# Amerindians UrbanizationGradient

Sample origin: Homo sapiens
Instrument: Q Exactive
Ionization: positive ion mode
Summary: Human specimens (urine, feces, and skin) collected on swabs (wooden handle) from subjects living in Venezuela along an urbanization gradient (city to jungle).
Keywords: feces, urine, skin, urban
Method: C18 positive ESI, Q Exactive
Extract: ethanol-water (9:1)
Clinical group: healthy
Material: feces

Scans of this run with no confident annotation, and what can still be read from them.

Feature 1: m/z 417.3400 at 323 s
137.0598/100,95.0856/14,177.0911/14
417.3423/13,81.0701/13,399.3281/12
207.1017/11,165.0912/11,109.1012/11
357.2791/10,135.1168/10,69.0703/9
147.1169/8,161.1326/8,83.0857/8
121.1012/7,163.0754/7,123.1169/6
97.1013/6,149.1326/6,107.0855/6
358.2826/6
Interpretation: Mass differences fit H2O to 399.3281. Small ions: 161.1326 C12H17+, 149.1326 C11H17+, 147.1169 C11H15+, 123.1169 C9H15+, 109.1012 C8H13+, 107.0855 C8H11+, 97.1013 C7H13+, 95.0856 C7H11+, 83.0857 C6H11+, 81.0701 C6H9+, 69.0703 C5H9+. Ranked ion formulas (unconfirmed): C24H49O3S+, score 0.38. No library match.

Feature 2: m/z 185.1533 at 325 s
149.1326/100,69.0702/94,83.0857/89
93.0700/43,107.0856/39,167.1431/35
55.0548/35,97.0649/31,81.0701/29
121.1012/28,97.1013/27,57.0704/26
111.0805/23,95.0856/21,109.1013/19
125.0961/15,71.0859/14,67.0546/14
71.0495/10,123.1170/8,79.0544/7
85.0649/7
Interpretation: Likely delta-Undecalactone, CCCCCCC1CCCC(=O)O1 or a close isomer (C11H20O2, [M+H]+). Confidence 0.80.
Candidates, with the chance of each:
delta-Undecalactone, CCCCCCC1CCCC(=O)O1 as [M+H]+ 22%
11-hydroxyundecanoic acid, O=C(O)CCCCCCCCCCO as [M+H-H2O]+ 6%
CCCCCCC1(C)CCC(=O)O1 as [M+H]+ 4%
something else 68%
Fragment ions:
55.0548 = C4H7+ (C7H14O2 lost)
57.0704 = C4H9+ (C7H12O2 lost)
67.0546 = C5H7+ (C6H14O2 lost)
69.0702 = C5H9+ (C6H12O2 lost)
71.0495 = C4H7O+ (C7H14O lost)
71.0859 = C5H11+ (C6H10O2 lost)
79.0544 = C6H7+ (C5H14O2 lost)
81.0701 = C6H9+ (C5H12O2 lost)
83.0857 = C6H11+ (C5H10O2 lost)
85.0649 = C5H9O+ (C6H12O lost)
93.0700 = C7H9+ (C4H12O2 lost)
95.0856 = C7H11+ (C4H10O2 lost)
97.0649 = C6H9O+ (C5H12O lost)
97.1013 = C7H13+ (C4H8O2 lost)
107.0856 = C8H11+ (C3H10O2 lost)
109.1013 = C8H13+ (C3H8O2 lost)
111.0805 = C7H11O+ (C4H10O lost)
123.1170 = C9H15+ (C2H6O2 lost)
125.0961 = C8H13O+ (C3H8O lost)
149.1326 = C11H17+ (2 H2O lost)
167.1431 = C11H19O+ (H2O lost)

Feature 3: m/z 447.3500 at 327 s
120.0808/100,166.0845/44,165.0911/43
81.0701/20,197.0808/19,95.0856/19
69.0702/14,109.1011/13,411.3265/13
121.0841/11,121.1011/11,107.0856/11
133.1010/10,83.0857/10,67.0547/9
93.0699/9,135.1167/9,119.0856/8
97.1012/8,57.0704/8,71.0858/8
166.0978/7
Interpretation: Small ions: 120.0808 C8H10N+, 119.0856 C9H11+, 109.1011 C8H13+, 107.0856 C8H11+, 97.1012 C7H13+, 95.0856 C7H11+, 93.0699 C7H9+, 83.0857 C6H11+, 81.0701 C6H9+, 71.0858 C5H11+, 69.0702 C5H9+, 67.0547 C5H7+, 57.0704 C4H9+. Commonly read as 120.0808 (phenylalanine immonium), though other structures fit. Formula: undetermined. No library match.
